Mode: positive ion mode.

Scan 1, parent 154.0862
59.0495 9 C3H7O+ loss of C5H5NO
70.0654 6 C4H8N+ loss of C4H4O2
95.0603 5
96.0443 29 C5H6NO+ loss of C3H6O
97.0477 2
108.0443 2 C6H6NO+ loss of C2H6O
109.0760 3
109.1012 2
110.0600 9 C6H8NO+ loss of C2H4O
112.0869 3
136.0759 4 C8H10NO+ loss of H2O
137.0711 12
137.0963 2
154.0862 100 C8H12NO2+ precursor
ID: Tentative composition C8H12NO2+. Estimated probability 0.51. It comes off at 0.3 min.
Candidates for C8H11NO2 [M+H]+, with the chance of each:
- 1-(3-hydroxypropyl)pyridin-4-one, O=c1ccn(CCCO)cc1 0.05
- 3-(furan-2-ylmethylideneamino)propan-1-ol, OCCCN=Cc1ccco1 0.05
- 1-(3-hydroxypropyl)pyridin-2-one, O=c1ccccn1CCCO 0.03
- something else 0.87

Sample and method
Organism or sample type: Homo sapiens
Acquired on: Q Exactive
Study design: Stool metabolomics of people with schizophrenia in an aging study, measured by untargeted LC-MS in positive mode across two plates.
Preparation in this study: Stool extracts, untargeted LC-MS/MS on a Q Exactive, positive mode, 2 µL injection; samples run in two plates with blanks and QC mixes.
This injection: method: positive mode, Q Exactive; material: stool; clinical group: schizophrenia
Dataset: Schizophrenia and aging study
Tags: Metabolomics, Stool, LC/MS
Accession: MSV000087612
